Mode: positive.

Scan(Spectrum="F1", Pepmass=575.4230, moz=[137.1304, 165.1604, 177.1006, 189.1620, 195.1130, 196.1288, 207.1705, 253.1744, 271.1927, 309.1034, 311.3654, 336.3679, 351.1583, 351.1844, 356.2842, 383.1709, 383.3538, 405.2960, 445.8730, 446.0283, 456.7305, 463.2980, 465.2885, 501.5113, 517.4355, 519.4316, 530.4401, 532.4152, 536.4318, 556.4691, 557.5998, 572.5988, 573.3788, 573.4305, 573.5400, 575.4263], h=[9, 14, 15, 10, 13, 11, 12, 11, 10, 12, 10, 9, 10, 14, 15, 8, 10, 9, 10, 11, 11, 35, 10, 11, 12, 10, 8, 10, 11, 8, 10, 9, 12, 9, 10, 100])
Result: Tentative composition C33H60NaO6+. A better scan would help confirm this. Retention 701 s.

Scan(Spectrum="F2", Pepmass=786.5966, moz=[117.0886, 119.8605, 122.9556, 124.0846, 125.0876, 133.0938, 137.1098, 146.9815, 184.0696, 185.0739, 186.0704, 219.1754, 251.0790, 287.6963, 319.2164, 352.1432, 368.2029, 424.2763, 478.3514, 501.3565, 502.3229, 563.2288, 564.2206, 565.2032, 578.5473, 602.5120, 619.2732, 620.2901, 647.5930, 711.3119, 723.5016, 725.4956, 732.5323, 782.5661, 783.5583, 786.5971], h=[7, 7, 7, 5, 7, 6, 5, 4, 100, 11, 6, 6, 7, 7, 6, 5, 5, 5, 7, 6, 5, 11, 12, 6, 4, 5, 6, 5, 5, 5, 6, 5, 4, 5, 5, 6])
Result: Tentative composition C44H85NO8P+. Retention 704 s.

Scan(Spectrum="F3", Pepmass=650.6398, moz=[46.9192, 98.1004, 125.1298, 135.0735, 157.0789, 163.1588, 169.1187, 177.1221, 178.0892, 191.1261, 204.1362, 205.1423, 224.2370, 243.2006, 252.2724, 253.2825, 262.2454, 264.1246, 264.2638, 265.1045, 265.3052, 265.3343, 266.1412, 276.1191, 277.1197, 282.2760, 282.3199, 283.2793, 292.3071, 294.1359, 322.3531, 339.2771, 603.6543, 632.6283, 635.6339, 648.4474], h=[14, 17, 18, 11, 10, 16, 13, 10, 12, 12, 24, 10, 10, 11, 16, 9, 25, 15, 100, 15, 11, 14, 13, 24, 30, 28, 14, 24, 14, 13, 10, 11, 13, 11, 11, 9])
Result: Tentative composition C42H84NO3+. A better scan would help confirm this. Much of the strong signal is not assigned to this ion. Retention 704 s.

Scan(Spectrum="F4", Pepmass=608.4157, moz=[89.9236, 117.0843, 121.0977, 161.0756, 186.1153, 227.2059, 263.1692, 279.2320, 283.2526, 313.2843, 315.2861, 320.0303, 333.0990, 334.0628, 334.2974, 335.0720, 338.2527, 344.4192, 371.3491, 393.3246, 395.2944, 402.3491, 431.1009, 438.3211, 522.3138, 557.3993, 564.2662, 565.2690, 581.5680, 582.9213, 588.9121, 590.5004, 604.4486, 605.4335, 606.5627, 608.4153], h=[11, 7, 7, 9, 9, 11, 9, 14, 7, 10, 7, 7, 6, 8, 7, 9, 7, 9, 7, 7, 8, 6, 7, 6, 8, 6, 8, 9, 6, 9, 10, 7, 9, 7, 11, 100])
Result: Tentative composition C38H55N3NaO2+. Another ion of the same compound would help confirm this. Retention 708 s.

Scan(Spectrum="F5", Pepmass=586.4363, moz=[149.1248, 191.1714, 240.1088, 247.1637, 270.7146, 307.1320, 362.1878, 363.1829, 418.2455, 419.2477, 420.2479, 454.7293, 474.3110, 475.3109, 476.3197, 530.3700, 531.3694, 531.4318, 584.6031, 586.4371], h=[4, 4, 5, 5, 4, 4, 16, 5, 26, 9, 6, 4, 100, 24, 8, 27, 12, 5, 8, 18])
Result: Tentative composition C38H56N3O2+. A better scan would help confirm this. Estimated probability 0.73. Retention 709 s.
Peaks:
  362.1878: C22H24N3O2+
  418.2455: C26H32N3O2+
  474.3110: C30H40N3O2+
  530.3700: C34H48N3O2+ (loss of C4H8)
  531.4318: C36H55N2O+ (loss of C2HNO)
  586.4371: precursor

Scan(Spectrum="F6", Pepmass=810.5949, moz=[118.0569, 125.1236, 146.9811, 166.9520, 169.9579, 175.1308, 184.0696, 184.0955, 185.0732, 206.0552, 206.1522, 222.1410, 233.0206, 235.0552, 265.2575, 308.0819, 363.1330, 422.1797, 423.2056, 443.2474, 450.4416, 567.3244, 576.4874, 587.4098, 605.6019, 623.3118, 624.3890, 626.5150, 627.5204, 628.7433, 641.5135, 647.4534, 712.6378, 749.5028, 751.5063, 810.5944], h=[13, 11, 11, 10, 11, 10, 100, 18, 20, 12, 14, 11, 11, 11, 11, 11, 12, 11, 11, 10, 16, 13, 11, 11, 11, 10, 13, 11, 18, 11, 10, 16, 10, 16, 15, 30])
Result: Tentative composition C46H85NO8P+. A better scan would help confirm this. Retention 720 s.

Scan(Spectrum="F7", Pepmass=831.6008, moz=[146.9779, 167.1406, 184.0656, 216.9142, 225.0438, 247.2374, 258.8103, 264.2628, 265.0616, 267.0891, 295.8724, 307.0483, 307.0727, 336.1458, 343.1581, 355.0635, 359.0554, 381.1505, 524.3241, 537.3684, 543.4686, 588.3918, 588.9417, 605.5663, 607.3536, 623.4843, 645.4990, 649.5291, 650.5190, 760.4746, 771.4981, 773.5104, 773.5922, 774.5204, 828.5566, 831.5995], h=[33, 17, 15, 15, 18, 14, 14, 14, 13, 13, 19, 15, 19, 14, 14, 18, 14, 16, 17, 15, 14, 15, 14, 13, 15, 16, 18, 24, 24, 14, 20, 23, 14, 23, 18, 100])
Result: Tentative composition C48H84N2O7P+. Another ion of the same compound would help confirm this. Retention 727 s.

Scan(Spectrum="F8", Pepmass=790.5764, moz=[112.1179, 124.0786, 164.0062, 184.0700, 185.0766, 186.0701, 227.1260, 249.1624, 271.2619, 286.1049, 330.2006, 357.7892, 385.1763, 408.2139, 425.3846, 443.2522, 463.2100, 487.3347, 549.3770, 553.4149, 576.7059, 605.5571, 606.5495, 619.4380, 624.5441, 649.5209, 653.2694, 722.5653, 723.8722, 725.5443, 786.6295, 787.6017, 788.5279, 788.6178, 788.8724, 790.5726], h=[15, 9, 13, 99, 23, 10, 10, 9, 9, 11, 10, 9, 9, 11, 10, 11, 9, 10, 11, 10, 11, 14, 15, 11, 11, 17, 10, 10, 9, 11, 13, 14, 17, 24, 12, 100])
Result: Tentative composition C46H81NO7P+. A better scan would help confirm this. Retention 731 s.

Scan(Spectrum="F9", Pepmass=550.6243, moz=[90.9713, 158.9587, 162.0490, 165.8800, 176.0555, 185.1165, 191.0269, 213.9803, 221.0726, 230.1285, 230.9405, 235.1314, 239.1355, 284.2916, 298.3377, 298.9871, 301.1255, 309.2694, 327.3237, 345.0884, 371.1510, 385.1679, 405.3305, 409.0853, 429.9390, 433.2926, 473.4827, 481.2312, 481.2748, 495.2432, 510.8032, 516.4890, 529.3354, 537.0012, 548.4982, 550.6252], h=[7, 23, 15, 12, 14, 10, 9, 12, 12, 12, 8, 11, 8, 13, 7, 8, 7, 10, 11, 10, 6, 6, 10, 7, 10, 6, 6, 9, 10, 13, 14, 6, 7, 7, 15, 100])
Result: Tentative composition C38H80N+. A better scan would help confirm this. Much of the strong signal is not assigned to this ion. Retention 734 s.

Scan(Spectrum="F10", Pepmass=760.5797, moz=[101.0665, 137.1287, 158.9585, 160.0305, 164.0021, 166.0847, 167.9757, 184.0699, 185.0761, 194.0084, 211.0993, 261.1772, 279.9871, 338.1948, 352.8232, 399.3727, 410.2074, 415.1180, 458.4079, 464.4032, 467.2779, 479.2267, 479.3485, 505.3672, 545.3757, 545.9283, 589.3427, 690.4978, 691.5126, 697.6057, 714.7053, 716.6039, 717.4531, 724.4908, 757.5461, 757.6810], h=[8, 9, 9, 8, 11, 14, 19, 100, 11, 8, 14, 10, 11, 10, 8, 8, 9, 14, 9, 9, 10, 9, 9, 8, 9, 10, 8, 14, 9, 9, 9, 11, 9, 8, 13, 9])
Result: Tentative composition C42H83NO8P+. Retention 737 s.

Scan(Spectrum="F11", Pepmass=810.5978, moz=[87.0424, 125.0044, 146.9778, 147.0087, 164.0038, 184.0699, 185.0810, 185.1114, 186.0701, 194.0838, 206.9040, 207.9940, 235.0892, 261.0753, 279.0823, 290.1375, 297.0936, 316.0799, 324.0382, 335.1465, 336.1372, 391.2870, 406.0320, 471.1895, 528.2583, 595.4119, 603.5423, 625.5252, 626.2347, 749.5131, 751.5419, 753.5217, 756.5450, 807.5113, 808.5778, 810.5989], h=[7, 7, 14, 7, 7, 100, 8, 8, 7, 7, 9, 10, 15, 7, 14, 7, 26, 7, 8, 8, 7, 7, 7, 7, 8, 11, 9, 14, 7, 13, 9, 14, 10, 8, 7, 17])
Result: Tentative composition C46H85NO8P+. Retention 751 s.

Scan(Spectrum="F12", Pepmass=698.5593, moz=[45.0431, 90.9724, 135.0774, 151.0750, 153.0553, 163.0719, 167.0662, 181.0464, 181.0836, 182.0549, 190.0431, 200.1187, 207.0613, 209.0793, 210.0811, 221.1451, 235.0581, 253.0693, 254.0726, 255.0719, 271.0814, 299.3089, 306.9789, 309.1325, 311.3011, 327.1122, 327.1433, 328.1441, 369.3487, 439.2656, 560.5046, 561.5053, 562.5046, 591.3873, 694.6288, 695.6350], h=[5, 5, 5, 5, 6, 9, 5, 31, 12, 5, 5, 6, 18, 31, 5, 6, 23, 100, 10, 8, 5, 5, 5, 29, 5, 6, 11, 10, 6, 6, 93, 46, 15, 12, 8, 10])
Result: Tentative composition C40H76NO8+. Estimated probability 0.69. Retention 766 s.
Peaks:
  151.0750: C9H11O2+
  153.0553: C8H9O3+
  209.0793: C11H13O4+
  235.0581: C12H11O5+
  253.0693: C12H13O6+
  271.0814: C12H15O7+
  309.1325: C16H21O6+
  327.1433: C16H23O7+
  369.3487: C27H45+
  560.5046: C36H66NO3+
  562.5046: C32H68NO6+

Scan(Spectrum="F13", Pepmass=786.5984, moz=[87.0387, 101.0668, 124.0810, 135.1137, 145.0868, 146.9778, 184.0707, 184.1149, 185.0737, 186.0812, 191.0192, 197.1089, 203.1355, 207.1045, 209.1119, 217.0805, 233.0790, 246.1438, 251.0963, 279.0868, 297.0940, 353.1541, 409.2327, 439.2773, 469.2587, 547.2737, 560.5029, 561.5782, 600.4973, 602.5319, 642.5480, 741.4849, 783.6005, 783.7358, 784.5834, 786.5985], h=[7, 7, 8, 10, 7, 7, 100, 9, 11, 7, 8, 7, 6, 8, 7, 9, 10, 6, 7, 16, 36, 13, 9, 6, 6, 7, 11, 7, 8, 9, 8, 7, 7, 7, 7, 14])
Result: Tentative composition C44H85NO8P+. Retention 773 s.

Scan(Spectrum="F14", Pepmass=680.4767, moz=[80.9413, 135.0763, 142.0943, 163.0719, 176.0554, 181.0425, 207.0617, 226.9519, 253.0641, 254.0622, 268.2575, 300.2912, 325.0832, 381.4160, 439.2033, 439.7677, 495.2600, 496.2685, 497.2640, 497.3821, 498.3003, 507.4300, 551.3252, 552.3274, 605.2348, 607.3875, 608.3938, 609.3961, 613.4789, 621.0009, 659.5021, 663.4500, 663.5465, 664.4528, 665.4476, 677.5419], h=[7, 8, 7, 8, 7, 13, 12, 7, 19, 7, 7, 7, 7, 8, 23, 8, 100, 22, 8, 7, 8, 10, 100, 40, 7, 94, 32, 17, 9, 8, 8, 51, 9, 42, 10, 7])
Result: Likely Tris(2,4-di-tert-butylphenyl)phosphate, CC(C)(C)c1ccc(OP(=O)(Oc2ccc(C(C)(C)C)cc2C(C)(C)C)Oc2ccc(C(C)(C)C)cc2C(C)(C)C)c(C(C)(C)C)c1 (C42H63O4P, [M+NH4]+). Estimated probability 0.71. Retention 778 s.
Chance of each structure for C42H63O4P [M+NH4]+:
  0.71 Tris(2,4-di-tert-butylphenyl)phosphate, CC(C)(C)c1ccc(OP(=O)(Oc2ccc(C(C)(C)C)cc2C(C)(C)C)Oc2ccc(C(C)(C)C)cc2C(C)(C)C)c(C(C)(C)C)c1
  0.29 none of these
Peaks:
  439.2033: C26H32O4P+
  495.2600: C30H40O4P+
  551.3252: C34H48O4P+
  607.3875: C38H56O4P+ (loss of C4H11N)
  663.4500: C42H64O4P+ (loss of NH3)

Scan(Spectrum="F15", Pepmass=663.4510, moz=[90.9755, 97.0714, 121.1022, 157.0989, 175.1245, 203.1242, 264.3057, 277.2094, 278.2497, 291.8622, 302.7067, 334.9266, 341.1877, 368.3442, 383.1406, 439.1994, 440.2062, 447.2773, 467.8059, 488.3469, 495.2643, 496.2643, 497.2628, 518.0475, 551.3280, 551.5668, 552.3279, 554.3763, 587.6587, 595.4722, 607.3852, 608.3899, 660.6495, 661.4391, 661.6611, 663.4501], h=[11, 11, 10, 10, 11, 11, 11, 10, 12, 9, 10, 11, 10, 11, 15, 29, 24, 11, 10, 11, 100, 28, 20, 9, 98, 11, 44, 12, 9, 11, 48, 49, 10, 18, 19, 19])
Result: [M+H]+ of C42H63O4P; best candidate, uncertain: Tris(2,4-di-tert-butylphenyl)phosphate, CC(C)(C)c1ccc(OP(=O)(Oc2ccc(C(C)(C)C)cc2C(C)(C)C)Oc2ccc(C(C)(C)C)cc2C(C)(C)C)c(C(C)(C)C)c1. Class: Organic phosphoric acids and derivatives. Estimated probability 0.62. Retention 779 s.
Chance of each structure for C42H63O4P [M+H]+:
  0.62 Tris(2,4-di-tert-butylphenyl)phosphate, CC(C)(C)c1ccc(OP(=O)(Oc2ccc(C(C)(C)C)cc2C(C)(C)C)Oc2ccc(C(C)(C)C)cc2C(C)(C)C)c(C(C)(C)C)c1
  0.38 none of these
Peaks:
  121.1022: C9H13+
  383.1406: C22H24O4P+
  439.1994: C26H32O4P+
  495.2643: C30H40O4P+
  551.3280: C34H48O4P+
  607.3852: C38H56O4P+ (loss of C4H8)
  663.4501: precursor

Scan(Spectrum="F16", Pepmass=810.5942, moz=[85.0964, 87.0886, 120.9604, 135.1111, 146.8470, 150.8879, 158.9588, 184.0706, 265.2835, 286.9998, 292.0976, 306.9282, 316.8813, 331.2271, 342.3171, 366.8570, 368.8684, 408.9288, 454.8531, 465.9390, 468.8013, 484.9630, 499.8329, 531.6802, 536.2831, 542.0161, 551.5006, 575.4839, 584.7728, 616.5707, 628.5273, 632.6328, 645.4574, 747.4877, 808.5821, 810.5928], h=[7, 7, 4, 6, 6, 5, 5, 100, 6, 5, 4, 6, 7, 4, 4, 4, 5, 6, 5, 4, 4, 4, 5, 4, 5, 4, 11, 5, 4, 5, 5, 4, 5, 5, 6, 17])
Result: Tentative composition C46H85NO8P+. Retention 804 s.

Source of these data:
Study organism: Homo sapiens
Instrument: maXis
Preparation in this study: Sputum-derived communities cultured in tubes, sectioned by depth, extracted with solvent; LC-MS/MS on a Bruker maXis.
Sample metadata: material: sputum culture section
Data set: 3D WinCF Tubes
Repository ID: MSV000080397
